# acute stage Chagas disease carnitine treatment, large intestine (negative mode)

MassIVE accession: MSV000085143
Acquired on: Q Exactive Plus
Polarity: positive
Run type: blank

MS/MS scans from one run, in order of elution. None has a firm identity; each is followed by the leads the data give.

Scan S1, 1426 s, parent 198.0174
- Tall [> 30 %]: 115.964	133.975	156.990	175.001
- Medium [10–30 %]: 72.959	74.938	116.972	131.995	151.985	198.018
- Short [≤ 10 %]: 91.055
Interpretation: Likely inorganic or metal-containing ion.

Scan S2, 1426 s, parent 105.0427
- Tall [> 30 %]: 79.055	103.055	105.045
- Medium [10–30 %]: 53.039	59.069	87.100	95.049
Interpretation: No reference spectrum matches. No confident formula.

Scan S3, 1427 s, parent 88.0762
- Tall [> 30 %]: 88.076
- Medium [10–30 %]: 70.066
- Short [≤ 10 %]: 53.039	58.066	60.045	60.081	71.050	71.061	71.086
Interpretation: C4H10NO+; most likely C4H9NO as [M+H]+. No structure assigned.
Chance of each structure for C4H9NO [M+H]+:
- 2-methylazetidin-2-ol, CC1(O)CCN1 (0.07)
- 3-aminobut-3-en-2-ol, C=C(N)C(C)O (0.05)
- 1-imino-2-methylpropan-2-ol, CC(C)(O)C=N (0.03)
- not listed (0.85)
Peaks:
- 88.076: precursor
- 71.050: C4H7O+ (NH3 lost)
- 70.066: C4H8N+ (H2O lost)
- 60.081: C3H10N+ (CO lost)
- 60.045: C2H6NO+ (C2H4 lost)
- 58.066: C3H8N+ (CH2O lost)
- 53.039: C4H5+ (H2O + NH3 lost)

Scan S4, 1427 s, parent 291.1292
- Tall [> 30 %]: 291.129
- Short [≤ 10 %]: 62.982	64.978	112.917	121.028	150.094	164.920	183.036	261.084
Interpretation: Ethyltriphenylphosphonium, CC[P+](c1ccccc1)(c1ccccc1)c1ccccc1; C20H20P, [M]+. No standard was run.

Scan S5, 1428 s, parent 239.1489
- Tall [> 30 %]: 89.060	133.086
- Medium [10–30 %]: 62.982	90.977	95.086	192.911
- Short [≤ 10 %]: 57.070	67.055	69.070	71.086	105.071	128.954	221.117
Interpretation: Likely pentaethylene glycol, OCCOCCOCCOCCOCCO or a close isomer (C10H22O6, [M+H]+).
Chance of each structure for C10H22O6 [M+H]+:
- pentaethylene glycol, OCCOCCOCCOCCOCCO (0.43)
- not listed (0.57)
Peaks:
- 133.086: C6H13O3+ (C4H10O3 lost)
- 105.071: C8H9+ (C2H14O6 lost)
- 95.086: C7H11+ (C3H12O6 lost)
- 89.060: C4H9O2+ (C6H14O4 lost)
- 71.086: C5H11+ (C5H12O6 lost)
- 69.070: C5H9+ (C5H14O6 lost)
- 67.055: C5H7+ (C5H16O6 lost)
- 57.070: C4H9+ (C6H14O6 lost)

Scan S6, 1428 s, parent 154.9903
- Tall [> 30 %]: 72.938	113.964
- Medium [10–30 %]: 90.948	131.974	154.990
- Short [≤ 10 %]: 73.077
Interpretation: Likely inorganic or metal-containing ion.

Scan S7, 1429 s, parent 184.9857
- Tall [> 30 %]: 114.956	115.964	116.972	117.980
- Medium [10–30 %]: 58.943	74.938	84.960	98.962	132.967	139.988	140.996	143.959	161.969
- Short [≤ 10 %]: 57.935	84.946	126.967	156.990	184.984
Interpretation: Likely inorganic or metal-containing ion.

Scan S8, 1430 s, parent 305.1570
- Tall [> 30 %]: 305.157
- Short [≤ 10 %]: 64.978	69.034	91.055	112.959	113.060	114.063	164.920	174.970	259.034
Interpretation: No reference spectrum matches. No confident formula. Small ions: 113.060 C6H9O2+, 69.034 C4H5O+.

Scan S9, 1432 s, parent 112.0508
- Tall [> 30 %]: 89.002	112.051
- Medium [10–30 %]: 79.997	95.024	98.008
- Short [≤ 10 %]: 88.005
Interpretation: Ion formula probably C4H6N3O+. Much of the strong signal is not assigned to this ion.

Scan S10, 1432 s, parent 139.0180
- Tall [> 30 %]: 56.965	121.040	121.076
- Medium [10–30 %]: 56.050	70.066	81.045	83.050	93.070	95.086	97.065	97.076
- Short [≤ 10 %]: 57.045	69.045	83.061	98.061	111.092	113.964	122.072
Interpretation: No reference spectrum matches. No confident formula.

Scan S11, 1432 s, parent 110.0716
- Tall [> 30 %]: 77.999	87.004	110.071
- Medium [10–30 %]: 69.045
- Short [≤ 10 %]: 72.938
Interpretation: C5H8N3+; most likely C5H7N3 as [M+H]+. No structure assigned. Much of the strong signal is not assigned to this ion.

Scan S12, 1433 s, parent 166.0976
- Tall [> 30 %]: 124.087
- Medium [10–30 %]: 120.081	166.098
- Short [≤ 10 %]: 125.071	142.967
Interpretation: C8H12N3O+; most likely C8H11N3O as [M+H]+. No structure assigned.
Peaks:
- 166.098: precursor
- 125.071: C6H9N2O+ (C2H3N lost)
- 124.087: C6H10N3+ (C2H2O lost)

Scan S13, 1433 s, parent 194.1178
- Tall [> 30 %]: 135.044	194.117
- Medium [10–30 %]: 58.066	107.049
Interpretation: Tentatively (4-carboxyphenyl)methyl-trimethylazanium, C[N+](C)(C)Cc1ccc(C(=O)O)cc1 (C11H16NO2, [M]+).
Chance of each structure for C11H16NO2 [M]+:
- (4-carboxyphenyl)methyl-trimethylazanium, C[N+](C)(C)Cc1ccc(C(=O)O)cc1 (0.58)
- (3-carboxyphenyl)methyl-trimethylazanium, C[N+](C)(C)Cc1cccc(C(=O)O)c1 (0.06)
- not listed (0.36)
Peaks:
- 194.117: precursor
- 135.044: C8H7O2+ (C3H9N lost)
- 107.049: C7H7O+ (C4H9NO lost)
- 58.066: C3H8N+ (C8H8O2 lost)

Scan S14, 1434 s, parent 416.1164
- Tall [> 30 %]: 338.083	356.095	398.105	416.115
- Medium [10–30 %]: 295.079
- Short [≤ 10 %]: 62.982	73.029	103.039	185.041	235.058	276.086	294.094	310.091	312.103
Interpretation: C15H23NNaO11+; most likely C15H23NO11 as [M+Na]+. No structure assigned.

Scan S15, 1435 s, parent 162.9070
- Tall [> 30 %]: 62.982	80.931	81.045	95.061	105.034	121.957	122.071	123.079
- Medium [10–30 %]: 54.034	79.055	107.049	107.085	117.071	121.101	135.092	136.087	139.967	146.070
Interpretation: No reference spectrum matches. No confident formula.
